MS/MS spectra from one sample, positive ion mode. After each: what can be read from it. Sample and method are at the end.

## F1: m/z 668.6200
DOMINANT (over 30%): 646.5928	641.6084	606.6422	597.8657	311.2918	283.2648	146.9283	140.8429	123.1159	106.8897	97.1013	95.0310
Ion formula probably C41H82NO5+. Eluted at 72.0 min.

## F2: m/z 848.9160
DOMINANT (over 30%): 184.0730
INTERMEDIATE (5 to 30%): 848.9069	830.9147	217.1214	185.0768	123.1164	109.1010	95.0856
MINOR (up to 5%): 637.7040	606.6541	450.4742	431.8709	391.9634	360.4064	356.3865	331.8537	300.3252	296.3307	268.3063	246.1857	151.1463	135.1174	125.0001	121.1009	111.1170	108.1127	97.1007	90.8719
By mass alone: 123.1164 C9H15+, 109.1010 C8H13+, 95.0856 C7H11+. Formula: undetermined. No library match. Eluted at 72.1 min.

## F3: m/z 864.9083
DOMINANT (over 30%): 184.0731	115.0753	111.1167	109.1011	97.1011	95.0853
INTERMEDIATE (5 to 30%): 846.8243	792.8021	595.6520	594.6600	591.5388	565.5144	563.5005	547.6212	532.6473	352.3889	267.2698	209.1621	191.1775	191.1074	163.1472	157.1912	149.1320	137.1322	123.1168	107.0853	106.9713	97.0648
By mass alone: 149.1320 C11H17+, 137.1322 C10H17+, 123.1168 C9H15+, 111.1167 C8H15+, 109.1011 C8H13+, 107.0853 C8H11+, 97.1011 C7H13+, 95.0853 C7H11+. Formula: undetermined. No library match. Eluted at 72.1 min.

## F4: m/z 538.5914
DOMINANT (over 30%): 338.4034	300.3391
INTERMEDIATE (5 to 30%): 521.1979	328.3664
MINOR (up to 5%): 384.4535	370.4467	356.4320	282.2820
The ion is C36H76NO+. This scan alone may not settle the call. Eluted at 72.2 min.

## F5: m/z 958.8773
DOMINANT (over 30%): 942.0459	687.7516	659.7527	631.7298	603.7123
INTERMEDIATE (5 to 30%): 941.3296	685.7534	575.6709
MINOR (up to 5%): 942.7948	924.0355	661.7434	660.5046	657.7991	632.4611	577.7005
Ion formula probably C61H116NO6+. This scan alone may not settle the call. Eluted at 72.2 min.

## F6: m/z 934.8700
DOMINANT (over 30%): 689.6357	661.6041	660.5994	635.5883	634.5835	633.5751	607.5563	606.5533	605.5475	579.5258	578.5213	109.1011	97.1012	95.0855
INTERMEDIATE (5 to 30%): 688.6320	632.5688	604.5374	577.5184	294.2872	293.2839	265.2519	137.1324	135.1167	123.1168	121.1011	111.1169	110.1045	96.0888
Ion formula probably C59H114NO6+. The selected precursor is its M+2 isotope peak. (p = 0.51). Eluted at 72.3 min.

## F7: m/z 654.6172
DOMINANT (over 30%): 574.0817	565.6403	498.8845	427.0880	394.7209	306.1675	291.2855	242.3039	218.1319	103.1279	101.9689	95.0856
Ion formula probably C44H80NO2+. This scan alone may not settle the call. Eluted at 72.3 min.

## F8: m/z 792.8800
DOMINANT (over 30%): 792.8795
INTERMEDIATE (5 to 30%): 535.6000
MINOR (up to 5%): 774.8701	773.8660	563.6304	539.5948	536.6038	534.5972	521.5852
Ion formula probably C54H112NO+. The selected precursor is its M+2 isotope peak. Eluted at 72.4 min.

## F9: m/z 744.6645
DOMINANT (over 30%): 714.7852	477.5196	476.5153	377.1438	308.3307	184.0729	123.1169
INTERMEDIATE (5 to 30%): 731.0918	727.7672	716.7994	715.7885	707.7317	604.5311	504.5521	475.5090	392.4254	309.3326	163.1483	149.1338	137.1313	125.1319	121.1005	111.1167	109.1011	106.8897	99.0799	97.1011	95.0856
By mass alone: 163.1483 C12H19+, 125.1319 C9H17+, 123.1169 C9H15+, 111.1167 C8H15+, 109.1011 C8H13+, 97.1011 C7H13+, 95.0856 C7H11+. Formula: undetermined. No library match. Eluted at 72.4 min.

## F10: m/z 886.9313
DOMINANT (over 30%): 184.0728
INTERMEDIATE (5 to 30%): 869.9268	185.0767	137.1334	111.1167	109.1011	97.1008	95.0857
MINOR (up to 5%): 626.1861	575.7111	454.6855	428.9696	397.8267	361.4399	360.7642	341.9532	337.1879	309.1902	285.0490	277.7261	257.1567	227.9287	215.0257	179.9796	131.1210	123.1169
By mass alone: 137.1334 C10H17+, 111.1167 C8H15+, 109.1011 C8H13+, 97.1008 C7H13+, 95.0857 C7H11+. Formula: undetermined. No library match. Eluted at 72.4 min.

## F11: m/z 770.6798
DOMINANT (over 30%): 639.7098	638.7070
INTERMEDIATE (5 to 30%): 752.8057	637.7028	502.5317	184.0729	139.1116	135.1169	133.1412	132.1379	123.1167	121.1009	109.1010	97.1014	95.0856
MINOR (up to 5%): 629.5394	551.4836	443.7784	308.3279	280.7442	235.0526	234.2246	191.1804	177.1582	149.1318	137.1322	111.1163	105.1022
By mass alone: 135.1169 C10H15+, 132.1379 C7H18NO+, 123.1167 C9H15+, 121.1009 C9H13+, 109.1010 C8H13+, 97.1014 C7H13+, 95.0856 C7H11+. Formula: undetermined. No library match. Eluted at 72.5 min.

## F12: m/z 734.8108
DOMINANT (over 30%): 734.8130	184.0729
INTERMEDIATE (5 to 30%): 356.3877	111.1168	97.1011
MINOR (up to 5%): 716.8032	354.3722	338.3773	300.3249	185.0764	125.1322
By mass alone: 111.1168 C8H15+, 97.1011 C7H13+. Formula: undetermined. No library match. Eluted at 72.5 min.

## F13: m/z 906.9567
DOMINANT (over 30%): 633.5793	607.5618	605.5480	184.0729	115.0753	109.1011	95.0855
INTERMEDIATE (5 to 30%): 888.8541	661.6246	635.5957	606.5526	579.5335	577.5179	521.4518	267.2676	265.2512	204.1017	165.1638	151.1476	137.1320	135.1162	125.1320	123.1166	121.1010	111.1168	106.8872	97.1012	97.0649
By mass alone: 165.1638 C12H21+, 151.1476 C11H19+, 137.1320 C10H17+, 125.1320 C9H17+, 123.1166 C9H15+, 121.1010 C9H13+, 111.1168 C8H15+, 109.1011 C8H13+, 97.1012 C7H13+, 95.0855 C7H11+. Formula: undetermined. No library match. Eluted at 72.5 min.

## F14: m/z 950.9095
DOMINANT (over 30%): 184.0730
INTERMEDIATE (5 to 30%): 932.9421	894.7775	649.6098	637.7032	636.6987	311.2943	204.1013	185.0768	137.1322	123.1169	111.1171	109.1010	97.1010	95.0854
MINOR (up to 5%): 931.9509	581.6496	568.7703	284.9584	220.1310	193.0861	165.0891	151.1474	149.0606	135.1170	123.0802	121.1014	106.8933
By mass alone: 137.1322 C10H17+, 123.1169 C9H15+, 111.1171 C8H15+, 109.1010 C8H13+, 97.1010 C7H13+, 95.0854 C7H11+. Formula: undetermined. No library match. Eluted at 72.6 min.

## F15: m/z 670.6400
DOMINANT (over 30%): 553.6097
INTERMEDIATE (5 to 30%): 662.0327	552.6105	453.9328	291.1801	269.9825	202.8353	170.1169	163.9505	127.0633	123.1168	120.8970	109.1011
Reads as inorganic or metal-containing ion. This scan alone may not settle the call. (p = 0.78). Eluted at 72.6 min.

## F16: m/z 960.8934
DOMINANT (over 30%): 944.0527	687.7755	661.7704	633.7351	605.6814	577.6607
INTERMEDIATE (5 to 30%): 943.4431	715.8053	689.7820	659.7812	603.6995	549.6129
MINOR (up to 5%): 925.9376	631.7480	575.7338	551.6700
Ion formula probably C61H118NO6+. (p = 0.82). Eluted at 72.7 min.
Annotated peaks: 715.8053 = C51H103+ | 687.7755 = C49H99+ | 577.6607 = C41H85+

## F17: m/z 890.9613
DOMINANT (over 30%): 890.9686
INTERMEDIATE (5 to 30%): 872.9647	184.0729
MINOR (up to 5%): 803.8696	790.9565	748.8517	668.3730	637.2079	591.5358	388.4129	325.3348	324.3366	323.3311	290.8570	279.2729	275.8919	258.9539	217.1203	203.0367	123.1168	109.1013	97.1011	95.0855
By mass alone: 123.1168 C9H15+, 109.1013 C8H13+, 97.1011 C7H13+, 95.0855 C7H11+. Formula: undetermined. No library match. Eluted at 72.8 min.

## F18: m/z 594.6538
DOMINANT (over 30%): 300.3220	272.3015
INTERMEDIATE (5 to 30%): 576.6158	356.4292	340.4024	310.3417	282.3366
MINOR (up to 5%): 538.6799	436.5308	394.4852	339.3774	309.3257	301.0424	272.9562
The ion is C40H84NO+. This scan alone may not settle the call. Much of the strong signal is not assigned to this ion. Eluted at 72.8 min.

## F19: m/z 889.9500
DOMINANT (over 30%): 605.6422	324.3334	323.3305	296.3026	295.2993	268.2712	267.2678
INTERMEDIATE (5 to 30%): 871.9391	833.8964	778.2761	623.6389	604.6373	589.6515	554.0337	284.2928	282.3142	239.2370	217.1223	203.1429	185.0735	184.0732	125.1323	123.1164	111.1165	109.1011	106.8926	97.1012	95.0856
Losses from the precursor: H2O to 871.9391. By mass alone: 125.1323 C9H17+, 123.1164 C9H15+, 111.1165 C8H15+, 109.1011 C8H13+, 97.1012 C7H13+, 95.0856 C7H11+. Formula: undetermined. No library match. Eluted at 73.0 min.

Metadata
Organism or sample type: Homo sapiens
MS platform: LTQ Orbitrap Velos
This injection: method: lipidomics LC-MS/MS, HSST3 column, positive mode; time: 48 h; treatment: mock infection (control); material: primary lung fibroblasts
Title: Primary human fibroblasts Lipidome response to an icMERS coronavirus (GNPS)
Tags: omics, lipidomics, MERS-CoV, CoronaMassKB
